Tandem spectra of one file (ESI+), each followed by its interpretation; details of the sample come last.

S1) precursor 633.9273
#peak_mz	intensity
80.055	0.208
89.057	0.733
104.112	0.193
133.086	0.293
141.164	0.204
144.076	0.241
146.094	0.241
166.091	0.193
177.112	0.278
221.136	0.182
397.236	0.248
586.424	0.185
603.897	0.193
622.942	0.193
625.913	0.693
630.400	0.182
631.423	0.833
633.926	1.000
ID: Fragments with one fitting formula: 144.076 C5H10N3O2+, 141.164 C10H21+, 133.086 C6H13O3+. Retention 411 s.

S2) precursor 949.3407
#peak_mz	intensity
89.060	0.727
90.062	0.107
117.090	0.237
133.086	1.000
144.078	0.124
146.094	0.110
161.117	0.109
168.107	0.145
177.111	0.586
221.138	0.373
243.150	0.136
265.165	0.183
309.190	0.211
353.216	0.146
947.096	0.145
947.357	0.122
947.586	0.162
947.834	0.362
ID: Fragments with one fitting formula: 133.086 C6H13O3+, 117.090 C6H13O2+, 89.060 C4H9O2+. Retention 435 s.

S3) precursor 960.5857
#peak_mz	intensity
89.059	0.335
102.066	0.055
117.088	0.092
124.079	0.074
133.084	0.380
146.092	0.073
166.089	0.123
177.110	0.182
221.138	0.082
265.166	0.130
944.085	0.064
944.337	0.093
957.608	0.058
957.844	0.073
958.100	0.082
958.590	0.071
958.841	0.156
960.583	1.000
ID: Fragments with one fitting formula: 89.059 C4H9O2+. Retention 435 s.

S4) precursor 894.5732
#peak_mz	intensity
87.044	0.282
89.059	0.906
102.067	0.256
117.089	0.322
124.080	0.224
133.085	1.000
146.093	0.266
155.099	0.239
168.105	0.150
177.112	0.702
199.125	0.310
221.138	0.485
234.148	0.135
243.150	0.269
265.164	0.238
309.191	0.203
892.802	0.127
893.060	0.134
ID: Fragments with one fitting formula: 89.059 C4H9O2+, 87.044 C4H7O2+. Retention 437 s.

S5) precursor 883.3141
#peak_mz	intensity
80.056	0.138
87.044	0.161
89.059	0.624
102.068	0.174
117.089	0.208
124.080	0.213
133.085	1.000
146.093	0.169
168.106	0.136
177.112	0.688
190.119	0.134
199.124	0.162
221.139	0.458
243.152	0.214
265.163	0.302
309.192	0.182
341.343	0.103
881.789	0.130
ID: Fragments with one fitting formula: 89.059 C4H9O2+, 87.044 C4H7O2+. Retention 438 s.

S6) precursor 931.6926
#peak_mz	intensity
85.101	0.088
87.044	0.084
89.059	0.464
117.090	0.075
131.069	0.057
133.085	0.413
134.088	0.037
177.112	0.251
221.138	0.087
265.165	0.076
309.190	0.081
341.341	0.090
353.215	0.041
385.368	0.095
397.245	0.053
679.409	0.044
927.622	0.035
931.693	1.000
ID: Likely formula C48H98O16 ([M+H]+, ion C48H99O16+). (p = 0.82). Retention 488 s.
Annotated peaks: 85.101 C6H13+; 87.044 C4H7O2+; 89.059 C4H9O2+; 117.090 C6H13O2+; 131.069 C6H11O3+; 133.085 C6H13O3+; 221.138 C10H21O5+; 309.190 C14H29O7+; 341.341 C22H45O2+; 353.215 C16H33O8+; 679.409 C30H63O16+; 931.693 C48H99O16+ precursor
Possible structures for C48H98O16 [M+H]+ (probability): CCCCCCCCCCCCCCCCCCOCCOCCOCCOCCOCCOCCOCCOCCOCCOCCOCCOCCOCCOCCOCCO, p=0.39; other, p=0.61

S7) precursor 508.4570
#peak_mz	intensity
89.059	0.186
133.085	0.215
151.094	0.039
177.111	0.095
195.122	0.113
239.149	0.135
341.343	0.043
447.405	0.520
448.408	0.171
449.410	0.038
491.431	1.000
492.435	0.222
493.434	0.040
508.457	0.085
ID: Composition C28H62NO6+; not identified further. This ion alone may not settle the call. Retention 502 s.

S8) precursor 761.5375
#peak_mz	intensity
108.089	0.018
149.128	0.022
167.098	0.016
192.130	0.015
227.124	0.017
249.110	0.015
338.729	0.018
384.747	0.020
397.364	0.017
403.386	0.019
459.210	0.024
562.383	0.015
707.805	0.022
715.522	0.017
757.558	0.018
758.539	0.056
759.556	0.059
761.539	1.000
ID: No annotation. Retention 508 s.

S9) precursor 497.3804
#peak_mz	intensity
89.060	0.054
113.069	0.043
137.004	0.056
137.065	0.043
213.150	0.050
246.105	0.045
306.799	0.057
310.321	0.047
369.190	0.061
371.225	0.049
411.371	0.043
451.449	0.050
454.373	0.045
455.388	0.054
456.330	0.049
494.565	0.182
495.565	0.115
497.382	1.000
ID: Neutral losses: HNCO to 454.373. Fragments with one fitting formula: 89.060 C4H9O2+. Retention 519 s.

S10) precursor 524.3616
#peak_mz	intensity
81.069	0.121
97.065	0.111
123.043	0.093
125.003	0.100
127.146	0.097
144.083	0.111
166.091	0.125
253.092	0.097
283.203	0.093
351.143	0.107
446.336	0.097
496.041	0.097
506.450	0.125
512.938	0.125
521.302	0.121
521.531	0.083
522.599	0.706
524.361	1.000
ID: Fragments with one fitting formula: 123.043 C7H7O2+, 97.065 C6H9O+. Retention 520 s.

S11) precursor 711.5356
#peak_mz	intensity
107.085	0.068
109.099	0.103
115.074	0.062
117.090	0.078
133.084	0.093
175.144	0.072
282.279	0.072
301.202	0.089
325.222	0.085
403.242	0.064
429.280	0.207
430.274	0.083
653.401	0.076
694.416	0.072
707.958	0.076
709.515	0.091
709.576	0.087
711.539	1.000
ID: Fragments with one fitting formula: 117.090 C6H13O2+, 107.085 C8H11+. Retention 540 s.

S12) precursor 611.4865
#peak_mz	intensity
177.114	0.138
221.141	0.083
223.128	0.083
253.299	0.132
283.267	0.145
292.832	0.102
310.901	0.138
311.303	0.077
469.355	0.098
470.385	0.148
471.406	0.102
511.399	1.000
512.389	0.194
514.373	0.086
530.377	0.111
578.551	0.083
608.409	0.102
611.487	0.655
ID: Not annotated. Retention 576 s.
